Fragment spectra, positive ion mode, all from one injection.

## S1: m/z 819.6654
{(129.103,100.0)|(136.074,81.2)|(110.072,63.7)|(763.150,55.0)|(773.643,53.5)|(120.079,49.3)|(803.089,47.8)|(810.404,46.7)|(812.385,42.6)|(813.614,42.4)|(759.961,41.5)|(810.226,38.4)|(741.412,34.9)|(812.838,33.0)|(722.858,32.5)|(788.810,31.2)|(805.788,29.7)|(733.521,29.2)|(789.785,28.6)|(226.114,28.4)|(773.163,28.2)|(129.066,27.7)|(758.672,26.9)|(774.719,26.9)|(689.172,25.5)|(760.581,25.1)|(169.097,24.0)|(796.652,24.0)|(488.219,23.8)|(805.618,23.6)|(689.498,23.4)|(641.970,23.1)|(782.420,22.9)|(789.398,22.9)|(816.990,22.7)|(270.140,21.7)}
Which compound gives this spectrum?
Low-mass fragments fit 129.103 C6H13N2O+, 129.066 C5H9N2O2+. The spectrum may be mixed. Retention time: 882 s. CE 15.

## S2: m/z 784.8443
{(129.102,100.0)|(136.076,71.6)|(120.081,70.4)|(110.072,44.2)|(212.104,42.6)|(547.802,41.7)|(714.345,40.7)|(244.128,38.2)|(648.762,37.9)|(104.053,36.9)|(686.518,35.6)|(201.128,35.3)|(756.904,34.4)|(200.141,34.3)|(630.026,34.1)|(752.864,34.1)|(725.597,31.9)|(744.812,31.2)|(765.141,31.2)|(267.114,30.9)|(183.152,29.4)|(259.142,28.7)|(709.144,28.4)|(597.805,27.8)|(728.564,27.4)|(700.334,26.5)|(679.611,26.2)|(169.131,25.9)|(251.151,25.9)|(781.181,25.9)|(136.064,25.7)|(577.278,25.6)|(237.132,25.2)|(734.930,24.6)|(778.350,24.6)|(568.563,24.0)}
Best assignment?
Low-mass fragments fit 136.076 C8H10NO+, 120.081 C8H10N+. The spectrum may be mixed. Retention time: 883 s. CE 15.

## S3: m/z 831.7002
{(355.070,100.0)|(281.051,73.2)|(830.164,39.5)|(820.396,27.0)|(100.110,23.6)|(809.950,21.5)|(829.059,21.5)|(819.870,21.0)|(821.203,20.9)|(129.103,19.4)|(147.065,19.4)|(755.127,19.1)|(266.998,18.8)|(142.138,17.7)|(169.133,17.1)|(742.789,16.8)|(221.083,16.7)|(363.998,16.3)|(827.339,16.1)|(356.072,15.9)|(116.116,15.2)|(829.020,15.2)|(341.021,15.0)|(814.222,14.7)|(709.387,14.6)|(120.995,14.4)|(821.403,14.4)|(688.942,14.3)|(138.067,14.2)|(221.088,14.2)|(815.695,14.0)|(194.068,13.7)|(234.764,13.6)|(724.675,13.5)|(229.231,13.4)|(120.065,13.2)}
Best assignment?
Low-mass fragments fit 129.103 C6H13N2O+, 120.065 C4H10NO3+. The spectrum may be mixed. Retention time: 888 s. CE 15.

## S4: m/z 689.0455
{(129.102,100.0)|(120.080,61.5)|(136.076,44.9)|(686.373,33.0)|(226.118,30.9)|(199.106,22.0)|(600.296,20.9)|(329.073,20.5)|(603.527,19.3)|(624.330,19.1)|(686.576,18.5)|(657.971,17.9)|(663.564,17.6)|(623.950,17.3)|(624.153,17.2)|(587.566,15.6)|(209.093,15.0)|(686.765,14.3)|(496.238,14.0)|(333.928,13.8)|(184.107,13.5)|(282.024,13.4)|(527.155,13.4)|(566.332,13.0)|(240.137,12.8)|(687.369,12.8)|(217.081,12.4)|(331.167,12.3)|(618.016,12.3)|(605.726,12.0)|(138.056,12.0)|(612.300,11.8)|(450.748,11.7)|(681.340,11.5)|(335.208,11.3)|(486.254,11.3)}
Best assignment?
Low-mass fragments fit 136.076 C8H10NO+, 120.080 C8H10N+. The spectrum may be mixed. Retention time: 894 s. CE 15.

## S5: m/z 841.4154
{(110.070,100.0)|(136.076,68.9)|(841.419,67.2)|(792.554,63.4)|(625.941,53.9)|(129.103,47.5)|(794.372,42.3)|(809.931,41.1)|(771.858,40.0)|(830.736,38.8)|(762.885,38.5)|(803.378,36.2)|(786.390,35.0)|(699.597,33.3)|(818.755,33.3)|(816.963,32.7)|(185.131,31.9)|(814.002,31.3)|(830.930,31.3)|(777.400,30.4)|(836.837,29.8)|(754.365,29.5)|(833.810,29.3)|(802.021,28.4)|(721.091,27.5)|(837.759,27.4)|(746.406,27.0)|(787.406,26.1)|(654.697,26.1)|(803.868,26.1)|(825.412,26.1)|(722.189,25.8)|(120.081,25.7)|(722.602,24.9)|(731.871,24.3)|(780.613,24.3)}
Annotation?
Neutral losses: CH2O2 + H2O to 777.400. Low-mass fragments fit 136.076 C8H10NO+, 129.103 C6H13N2O+, 120.081 C8H10N+, 110.070 C5H8N3+. The spectrum may be mixed. Retention time: 898 s. CE 15.

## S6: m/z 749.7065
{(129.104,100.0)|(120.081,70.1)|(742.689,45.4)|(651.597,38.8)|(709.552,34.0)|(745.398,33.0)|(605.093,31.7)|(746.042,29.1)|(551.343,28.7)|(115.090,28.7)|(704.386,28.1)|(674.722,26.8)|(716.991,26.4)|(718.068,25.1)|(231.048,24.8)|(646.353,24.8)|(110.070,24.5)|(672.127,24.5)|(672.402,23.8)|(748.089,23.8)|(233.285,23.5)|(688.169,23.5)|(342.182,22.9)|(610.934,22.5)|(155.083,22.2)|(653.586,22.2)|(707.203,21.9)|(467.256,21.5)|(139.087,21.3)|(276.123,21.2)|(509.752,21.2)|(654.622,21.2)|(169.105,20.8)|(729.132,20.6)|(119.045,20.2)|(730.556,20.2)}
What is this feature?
Low-mass fragments fit 139.087 C7H11N2O+, 120.081 C8H10N+. The spectrum may be mixed. Retention time: 898 s. CE 15.

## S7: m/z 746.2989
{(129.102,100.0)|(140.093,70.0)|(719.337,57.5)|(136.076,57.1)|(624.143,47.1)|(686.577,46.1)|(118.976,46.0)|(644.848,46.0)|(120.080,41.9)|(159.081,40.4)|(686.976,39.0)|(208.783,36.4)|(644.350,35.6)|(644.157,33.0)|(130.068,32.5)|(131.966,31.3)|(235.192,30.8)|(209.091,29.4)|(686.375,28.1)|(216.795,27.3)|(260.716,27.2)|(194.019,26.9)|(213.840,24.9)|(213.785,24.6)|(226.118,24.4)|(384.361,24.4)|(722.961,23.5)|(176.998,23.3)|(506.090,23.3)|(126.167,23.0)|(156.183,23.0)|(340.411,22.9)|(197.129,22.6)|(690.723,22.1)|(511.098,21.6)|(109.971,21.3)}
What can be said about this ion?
Low-mass fragments fit 140.093 C5H10N5+, 136.076 C8H10NO+, 120.080 C8H10N+. The spectrum may be mixed. Retention time: 900 s. CE 15.

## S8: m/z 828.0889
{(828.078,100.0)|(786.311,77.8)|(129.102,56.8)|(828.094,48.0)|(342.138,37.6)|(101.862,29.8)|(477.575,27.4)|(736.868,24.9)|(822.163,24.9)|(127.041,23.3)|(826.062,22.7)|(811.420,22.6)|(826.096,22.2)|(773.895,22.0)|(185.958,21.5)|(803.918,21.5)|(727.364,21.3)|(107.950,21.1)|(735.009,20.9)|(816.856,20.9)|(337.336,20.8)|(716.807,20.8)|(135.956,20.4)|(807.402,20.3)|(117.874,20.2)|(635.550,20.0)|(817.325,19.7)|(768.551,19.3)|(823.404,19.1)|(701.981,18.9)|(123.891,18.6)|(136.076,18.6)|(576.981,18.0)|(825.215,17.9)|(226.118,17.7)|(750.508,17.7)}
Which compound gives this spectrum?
Low-mass fragments fit 136.076 C8H10NO+, 129.102 C6H13N2O+. The spectrum may be mixed. Retention time: 914 s. CE 15.

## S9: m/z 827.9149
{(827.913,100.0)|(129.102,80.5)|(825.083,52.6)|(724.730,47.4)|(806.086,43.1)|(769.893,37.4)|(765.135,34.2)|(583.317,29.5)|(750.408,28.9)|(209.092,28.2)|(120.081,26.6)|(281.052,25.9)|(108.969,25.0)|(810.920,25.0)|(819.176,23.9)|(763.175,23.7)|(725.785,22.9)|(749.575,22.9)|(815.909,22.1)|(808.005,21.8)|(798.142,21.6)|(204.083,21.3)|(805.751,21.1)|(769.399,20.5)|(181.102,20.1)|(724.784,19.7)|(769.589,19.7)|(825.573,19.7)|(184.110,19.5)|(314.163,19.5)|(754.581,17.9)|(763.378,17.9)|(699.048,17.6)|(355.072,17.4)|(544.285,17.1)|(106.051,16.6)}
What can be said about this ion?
Low-mass fragments fit 120.081 C8H10N+, 106.051 C3H8NO3+. The spectrum may be mixed. Retention time: 919 s. CE 15.

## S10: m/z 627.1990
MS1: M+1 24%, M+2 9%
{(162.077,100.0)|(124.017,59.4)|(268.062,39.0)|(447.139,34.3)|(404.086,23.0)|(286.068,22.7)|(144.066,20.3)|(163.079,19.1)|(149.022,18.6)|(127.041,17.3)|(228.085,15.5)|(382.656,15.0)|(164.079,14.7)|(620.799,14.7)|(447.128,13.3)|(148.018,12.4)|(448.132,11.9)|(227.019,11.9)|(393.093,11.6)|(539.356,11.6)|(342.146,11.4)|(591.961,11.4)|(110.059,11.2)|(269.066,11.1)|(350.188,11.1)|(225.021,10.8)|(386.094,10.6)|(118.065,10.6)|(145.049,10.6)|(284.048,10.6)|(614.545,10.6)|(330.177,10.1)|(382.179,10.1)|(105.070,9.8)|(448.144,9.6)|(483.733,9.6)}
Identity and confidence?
Neutral losses: C6H12O6 to 447.139. Low-mass fragments fit 144.066 C6H10NO3+, 118.065 C8H8N+, 105.070 C8H9+. Retention time: 928 s. CE 15.

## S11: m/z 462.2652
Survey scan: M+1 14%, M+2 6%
{(219.806,100.0)|(126.022,52.5) C2H8NO3S+|(337.252,27.5) C24H33O+ loss of C2H7NO3S|(319.244,24.1) C21H35S+ loss of C5H5NO4|(157.102,21.8) C12H13+|(213.167,21.5) C13H25S+|(208.061,17.4) C10H10NO4+|(209.132,16.8) C16H17+|(211.147,16.7) C16H19+|(169.099,15.5)|(228.148,13.7)|(227.142,13.1) C16H19O+|(108.010,11.5)|(185.132,11.5) C14H17+|(185.095,11.4) C13H13O+|(462.263,11.3) C26H40NO4S+ precursor|(145.099,10.9)|(144.093,10.6) C11H12+•|(337.242,10.5)|(239.181,10.3)|(197.130,10.0)|(200.149,9.6)|(129.071,8.7) C10H9+|(121.103,8.6)|(119.086,8.2) C9H11+|(107.087,8.1)|(338.251,8.1) C20H36NOS+ loss of C6H4O3|(158.104,7.7)|(213.159,7.5)|(295.237,7.4)|(167.096,7.1)|(320.235,7.1)|(155.090,6.9) C9H15S+|(157.097,6.6)|(156.095,6.6)|(223.149,6.6) C17H19+}
Identity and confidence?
Tentative composition C26H40NO4S+. Confidence 0.57. Retention time: 982 s. CE 15.

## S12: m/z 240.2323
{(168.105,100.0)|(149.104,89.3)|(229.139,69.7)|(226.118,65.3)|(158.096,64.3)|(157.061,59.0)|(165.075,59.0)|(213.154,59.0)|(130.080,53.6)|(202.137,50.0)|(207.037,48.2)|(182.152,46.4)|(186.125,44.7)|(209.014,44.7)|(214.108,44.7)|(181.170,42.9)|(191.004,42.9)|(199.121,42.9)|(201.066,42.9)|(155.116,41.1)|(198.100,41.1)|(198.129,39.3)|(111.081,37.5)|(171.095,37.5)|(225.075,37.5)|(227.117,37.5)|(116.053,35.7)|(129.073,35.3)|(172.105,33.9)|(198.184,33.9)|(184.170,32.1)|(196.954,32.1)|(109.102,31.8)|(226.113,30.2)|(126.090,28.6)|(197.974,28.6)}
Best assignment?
Neutral losses: C4H8 to 184.170. Low-mass fragments fit 111.081 C7H11O+, 109.102 C8H13+. The spectrum may be mixed. Retention time: 1113 s. CE 15.

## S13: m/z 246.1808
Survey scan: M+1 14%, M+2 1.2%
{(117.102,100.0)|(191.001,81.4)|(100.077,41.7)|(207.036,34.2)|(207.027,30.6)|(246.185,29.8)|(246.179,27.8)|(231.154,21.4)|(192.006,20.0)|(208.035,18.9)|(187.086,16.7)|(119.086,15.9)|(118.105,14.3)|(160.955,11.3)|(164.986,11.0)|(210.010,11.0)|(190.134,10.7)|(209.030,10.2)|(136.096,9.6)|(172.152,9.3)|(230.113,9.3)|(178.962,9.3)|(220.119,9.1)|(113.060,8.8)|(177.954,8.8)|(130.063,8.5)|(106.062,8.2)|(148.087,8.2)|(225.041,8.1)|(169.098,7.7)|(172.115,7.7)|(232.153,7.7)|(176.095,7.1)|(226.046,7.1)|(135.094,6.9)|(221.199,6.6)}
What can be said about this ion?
Low-mass fragments fit 136.096 C5H14NO3+, 117.102 C5H13N2O+, 113.060 C6H9O2+. Retention time: 1137 s. CE 15.

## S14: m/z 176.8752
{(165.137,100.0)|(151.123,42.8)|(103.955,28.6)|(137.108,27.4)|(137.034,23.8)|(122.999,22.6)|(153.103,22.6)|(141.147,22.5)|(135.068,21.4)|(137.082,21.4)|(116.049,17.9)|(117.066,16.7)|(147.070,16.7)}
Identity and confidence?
Not annotated. Retention time: 1462 s. CE 15.

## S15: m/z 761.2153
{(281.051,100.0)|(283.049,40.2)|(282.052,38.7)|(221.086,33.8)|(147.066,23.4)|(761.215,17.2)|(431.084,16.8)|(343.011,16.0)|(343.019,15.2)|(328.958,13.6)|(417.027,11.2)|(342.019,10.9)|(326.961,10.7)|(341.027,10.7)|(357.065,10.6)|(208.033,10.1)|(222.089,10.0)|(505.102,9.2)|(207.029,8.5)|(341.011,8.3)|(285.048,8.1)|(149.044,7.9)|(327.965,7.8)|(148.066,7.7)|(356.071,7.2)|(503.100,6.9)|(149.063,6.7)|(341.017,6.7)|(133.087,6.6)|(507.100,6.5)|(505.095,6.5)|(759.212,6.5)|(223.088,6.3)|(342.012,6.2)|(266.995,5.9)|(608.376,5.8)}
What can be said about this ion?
Likely siloxane background ion. A better scan would help confirm this. Confidence 0.93. The spectrum may be mixed. Retention time: 1473 s. CE 15.

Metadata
Acquired on: Waters SYNAPT G2-S
